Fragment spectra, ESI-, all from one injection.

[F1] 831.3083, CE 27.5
High (over 20%): [417.1553 [C22H25O8-], 181.0499 [C9H9O4-], 166.0263, 627.2446 [C33H39O12-], 387.1452 [C21H23O7-], 151.0028]
Mid (5 to 20%): [137.0233, 387.1062, 402.1316 [C21H22O8-•], 597.2349 [C32H37O11-], 418.1585, 205.0506 [C11H9O4-], 372.1211, 628.2499, 221.0815 [C12H13O4-]]
Low (up to 5%): [59.0125, 167.0339, 71.0125, 177.0186, 191.0339, 182.0531, 206.0576, 139.0389, 220.0734, 109.0282, 339.0872, 399.1445, 123.0077, 152.0108, 85.0282, 152.0471, 175.0392, 359.1108, 151.0390, 192.0416, 149.0234]
Likely formula C41H52O18 ([M-H]-, ion C41H51O18-). (p = 0.83).

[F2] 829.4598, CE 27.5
High (over 20%): [211.1335 [C12H19O3-], 289.1812 [C18H25O3-], 307.1915 [C18H27O4-]]
Mid (5 to 20%): [59.0126, 171.1019 [C9H15O3-], 209.1178 [C12H17O3-], 253.0935 [C9H17O8-], 183.1385 [C11H19O2-], 212.1369, 245.1920 [C17H25O-], 71.0126, 277.2185]
Low (up to 5%): [191.1433 [C13H19O-], 89.0231, 101.0230, 397.1359, 447.2232, 163.1121, 621.3296, 185.1177, 235.0822, 113.0235, 829.4491, 263.2018, 207.1022, 61.9870, 125.0962, 161.0449, 290.1852, 165.1282, 308.1953]
Best ion formula, uncertain: C42H69O16-. (p = 0.61).

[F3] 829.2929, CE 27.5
High (over 20%): [134.0363, 193.0499 [C10H9O4-]]
Mid (5 to 20%): [175.0392 [C10H7O3-], 160.0158, 329.1392 [C19H21O5-], 149.0601 [C9H9O2-], 178.0264, 117.0335, 605.2247 [C30H37O13-], 194.0535]
Low (up to 5%): [132.0209, 135.0392, 139.0393, 829.2921 [C41H49O18- (precursor)], 160.0520, 89.0385, 137.0236, 175.0754, 123.0441]
Likely formula C41H50O18 ([M-H]-, ion C41H49O18-). (p = 0.93).

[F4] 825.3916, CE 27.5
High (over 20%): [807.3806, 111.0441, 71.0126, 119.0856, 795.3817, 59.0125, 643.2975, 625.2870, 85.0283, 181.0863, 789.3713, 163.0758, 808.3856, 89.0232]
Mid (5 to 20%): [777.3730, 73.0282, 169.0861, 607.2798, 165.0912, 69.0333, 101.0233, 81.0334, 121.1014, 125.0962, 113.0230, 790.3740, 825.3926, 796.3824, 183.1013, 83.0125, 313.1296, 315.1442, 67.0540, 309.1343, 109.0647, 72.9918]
Likely formula C41H62O17 ([M-H]-, ion C41H61O17-).

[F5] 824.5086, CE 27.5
High (over 20%): [277.2173 [C18H29O2-], 289.1810 [C18H25O3-], 307.1914 [C18H27O4-], 209.1177 [C12H17O3-], 502.2943 [C25H45NO7P-], 245.1910 [C17H25O-]]
Mid (5 to 20%): [191.1436 [C13H19O-], 125.0962, 163.1120 [C11H15O-], 185.1176 [C10H17O3-], 83.0127, 97.0647, 290.1837, 225.1136 [C12H17O4-], 207.1019 [C12H15O3-], 123.0443 [C7H7O2-], 78.9578, 137.0961, 278.2215, 59.0126, 308.1949]
Low (up to 5%): [81.0334, 95.0492, 191.1066, 97.0284, 181.1229, 503.2971, 242.0797, 83.0492, 165.1279, 210.1211, 271.1703, 123.0806, 263.2025, 149.0600, 135.0807]
Likely formula C44H76NO11P ([M-H]-, ion C44H75NO11P-). (p = 0.82).
Possible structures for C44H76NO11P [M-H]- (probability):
  CCC=CCC=CCC=CCCCCCCCC(=O)OCC(COP(=O)([O-])OCC[N+](C)(C)C)OC(=O)CC=CCC1C(O)CC(O)C1C=CC(O)CCCCC, p=10%
  CCC=CCC=CCC=CCCCCCCCC(=O)OC(COC(=O)CC=CCC1C(O)CC(O)C1C=CC(O)CCCCC)COP(=O)([O-])OCC[N+](C)(C)C, p=4%
  not listed, p=86%

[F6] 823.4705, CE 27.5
High (over 20%): [327.2176 [C18H31O5-], 277.2173 [C18H29O2-], 823.4698 [C40H71O17- (precursor)], 125.0962, 171.1019 [C9H15O3-], 309.2073 [C18H29O4-], 253.0930 [C9H17O8-], 255.2327 [C16H31O2-], 187.0967 [C9H15O4-]]
Mid (5 to 20%): [59.0125, 71.0125, 85.0282, 211.1332 [C12H19O3-], 101.0232, 89.0231, 97.0648, 291.1962 [C18H27O3-], 229.1442 [C12H21O4-], 113.0234, 235.0823 [C9H15O7-], 278.2204, 328.2205]
Low (up to 5%): [161.0449 [C6H9O5-], 69.0334, 293.2135, 563.3084 [C27H47O12-], 97.0281, 311.2237, 137.0964, 123.0806, 119.0337, 397.1351, 73.0282, 545.2997, 125.0230, 155.1066]
Best ion formula, uncertain: C40H71O17-. (p = 0.56).

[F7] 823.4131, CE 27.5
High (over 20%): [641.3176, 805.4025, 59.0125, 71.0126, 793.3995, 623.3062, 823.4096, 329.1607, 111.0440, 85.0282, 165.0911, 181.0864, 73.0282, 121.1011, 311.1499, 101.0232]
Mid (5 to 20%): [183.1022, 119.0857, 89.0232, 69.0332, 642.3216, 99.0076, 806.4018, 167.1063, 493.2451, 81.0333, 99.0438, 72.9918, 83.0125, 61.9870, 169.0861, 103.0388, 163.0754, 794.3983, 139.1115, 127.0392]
Likely formula C42H64O16 ([M-H]-, ion C42H63O16-).

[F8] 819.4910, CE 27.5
High (over 20%): [293.2124 [C18H29O3-], 289.1811 [C18H25O3-], 307.1917 [C18H27O4-], 61.9871, 253.0928 [C9H17O8-]]
Mid (5 to 20%): [209.1179 [C12H17O3-], 245.1910 [C17H25O-], 291.1967 [C18H27O3-], 71.0125, 59.0125, 195.1382, 275.2019 [C18H27O2-], 309.2073 [C18H29O4-], 101.0233, 294.2159, 223.1330, 191.1436 [C13H19O-], 163.1119, 89.0233]
Low (up to 5%): [237.1129 [C13H17O4-], 185.1189 [C10H17O3-], 113.0236, 125.0962, 211.1342, 290.1855, 263.2022, 97.0648, 161.0447, 819.4976 [C45H71O13- (precursor)], 308.1952, 95.0491, 78.9579, 207.1021, 197.1171, 271.1707, 83.0127]
Best ion formula, uncertain: C45H71O13-. (p = 0.58).

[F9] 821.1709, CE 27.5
High (over 20%): [301.0354 [C15H9O7-], 299.0197, 785.1931 [C37H37O19- loss of HCl], 271.0248, 151.0028, 639.1343, 300.0266, 59.0125]
Mid (5 to 20%): [786.1953, 417.0807 [C14H22ClO12-], 255.0294, 659.2323, 284.0333 [C15H8O6-•], 107.0127, 447.0938, 178.9978, 315.0506 [C16H11O7-], 285.0402 [C15H9O6-], 302.0383, 227.0343 [C13H7O4-], 243.0298 [C13H7O5-], 71.0126, 638.1233, 195.0659 [C10H11O4-], 161.0235 [C9H5O3-], 166.0268, 181.0497, 101.0232, 65.0020, 640.1374, 317.1605 [C15H25O7-], 165.0182, 359.1698]
Low (up to 5%): [175.0031, 85.0283, 175.0393 [C10H7O3-]]
Best ion formula, uncertain: C37H38ClO19-. (p = 0.79).
Possible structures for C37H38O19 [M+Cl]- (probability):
  CC1OC(Oc2c(-c3ccc(O)c(OC4OC(COC(=O)C=CCc5ccc(O)c(O)c5)C(O)C(O)C4O)c3)oc3cc(O)cc(O)c3c2=O)C(O)C(O)C1O, p=14%
  COc1ccc(C=CC(=O)OCC2OC(Oc3c(-c4ccc(O)c(O)c4)oc4cc(OC5OC(CO)C(O)C(O)C5O)cc(O)c4c3=O)C(O)C(O)C2O)cc1 (in silico), p=5%
  not listed, p=81%

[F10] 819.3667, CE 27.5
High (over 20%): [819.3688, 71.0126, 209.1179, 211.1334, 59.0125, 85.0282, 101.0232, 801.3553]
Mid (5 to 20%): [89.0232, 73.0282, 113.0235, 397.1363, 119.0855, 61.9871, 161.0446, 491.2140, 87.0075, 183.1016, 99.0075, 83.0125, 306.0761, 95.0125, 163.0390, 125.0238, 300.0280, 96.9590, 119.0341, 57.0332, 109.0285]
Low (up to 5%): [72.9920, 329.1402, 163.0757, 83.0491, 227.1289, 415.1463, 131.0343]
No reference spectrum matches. No formula scored well. Neutral losses: H2O to 801.3553.

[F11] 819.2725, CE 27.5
High (over 20%): [301.0352 [C15H9O7-], 447.0933 [C21H19O11-], 300.0274 [C15H8O7-•], 271.0248, 819.2672 [C39H47O19- (precursor)], 299.0197, 71.0126, 209.1179 [C12H17O3-]]
Mid (5 to 20%): [211.1334 [C12H19O3-], 59.0125, 151.0029, 315.1447 [C15H23O7-], 673.2141 [C33H37O15-], 89.0232, 657.2897, 243.0294 [C13H7O5-], 85.0282, 316.1485, 101.0232, 178.9980, 113.0234, 255.0301, 448.0961, 125.0234, 272.0294, 107.0126, 397.1342 [C15H25O12-], 151.0390, 83.0126]
Low (up to 5%): [69.9867, 73.0282, 302.0378, 136.0156, 227.1281 [C12H19O4-], 226.0263, 87.0075]
Best ion formula, uncertain: C39H47O19-. (p = 0.66).
Possible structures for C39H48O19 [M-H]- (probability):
  C=COC(=O)CCCCCCCCC(=O)OC1C(O)C(COC2OC(C)C(O)C(O)C2O)OC(Oc2c(-c3ccc(O)c(O)c3)oc3cc(O)cc(O)c3c2=O)C1O, p=15%
  not listed, p=85%

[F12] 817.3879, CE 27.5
High (over 20%): [211.1335 [C12H19O3-], 207.1022 [C12H15O3-], 817.3854 [C39H61O18- (precursor)], 799.3759 [C39H59O17- loss of H2O], 225.1129 [C12H17O4-], 59.0125, 71.0126, 61.9871, 397.1350 [C15H25O12-], 89.0232, 109.0648, 101.0233]
Mid (5 to 20%): [401.2335 [C24H33O5-], 419.2444 [C24H35O6-], 163.1122 [C11H15O-], 97.0284, 113.0234, 383.2227 [C24H31O4-], 183.1385 [C11H19O2-], 87.0076, 415.1467 [C15H27O13-], 125.0237 [C6H5O3-], 85.0282, 800.3789, 209.1184 [C12H17O3-], 391.2484 [C23H35O5-], 373.2387 [C23H33O4-], 119.0345 [C4H7O4-], 179.0558 [C6H11O6-], 212.1379, 185.1166, 781.3637 [C39H57O16- loss of 2 H2O], 73.0282, 181.1225]
Low (up to 5%): [161.0446, 339.2324 [C23H31O2-]]
Best ion formula, uncertain: C39H61O18-. (p = 0.78).

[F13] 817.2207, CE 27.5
High (over 20%): [491.0985 [C26H19O10-], 299.0194, 637.1569 [C32H29O14-], 300.0272 [C15H8O7-•], 271.0247]
Mid (5 to 20%): [151.0028, 195.0656 [C10H11O4-], 445.0771 [C21H17O11-], 492.1021, 165.0186 [C8H5O4-], 301.0344, 59.0125, 150.0313, 243.0298 [C13H7O5-], 297.0406 [C16H9O6-], 225.0760, 165.0547, 71.0126, 255.0299, 180.0421, 178.9978, 107.0126, 270.0167, 638.1609]
Low (up to 5%): [181.0498 [C9H9O4-], 227.0348 [C13H7O4-], 83.0126, 89.0232, 199.0397 [C12H7O3-], 166.0262, 417.1548, 85.0283, 149.0237, 387.1457, 137.0232, 65.0021]
Best ion formula, uncertain: C38H41O20-. (p = 0.82).

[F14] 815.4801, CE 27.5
High (over 20%): [211.1334 [C12H19O3-], 293.2123 [C18H29O3-]]
Mid (5 to 20%): [253.0922 [C9H17O8-], 447.2229 [C21H35O10-], 59.0125, 212.1370, 195.1385 [C12H19O2-], 183.1384 [C11H19O2-], 235.0824 [C9H15O7-]]
Low (up to 5%): [294.2168, 275.2018 [C18H27O2-], 71.0125, 78.9578, 223.1339, 116.9276, 171.1017, 72.9919, 125.0235, 101.0233, 80.9643, 113.0232]
Best ion formula, uncertain: C42H71O15-. (p = 0.64).

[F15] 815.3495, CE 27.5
High (over 20%): [815.3494 [C42H55O16- (precursor)], 447.0930 [C21H19O11-], 299.0198, 300.0273 [C15H8O7-•], 271.0251, 669.2911 [C36H45O12-], 301.0347 [C15H9O7-], 121.0283, 61.9870, 668.2848 [C36H44O12-•]]
Mid (5 to 20%): [446.0856 [C21H18O11-•], 427.2121 [C25H31O6-], 255.0292, 151.0024, 723.3069, 577.2428, 445.2220 [C25H33O7-], 65.0020, 243.0293 [C13H7O5-], 670.2925, 175.0027, 93.0333, 109.0283, 211.1329, 595.2568 [C33H39O10-], 78.9577, 448.0969, 295.0243]
Low (up to 5%): [80.9639, 149.0233, 223.1335 [C13H19O3-], 541.1676, 270.0161, 59.0125, 178.9977, 291.1970 [C18H27O3-]]
Best ion formula, uncertain: C42H55O16-. (p = 0.83).

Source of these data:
Species named by the depositors: Albizia julibrissin
Mass spectrometer: Q Exactive
Title: Reference metabolome of Albizia julibrissin, several tissues, redundant spectra removed
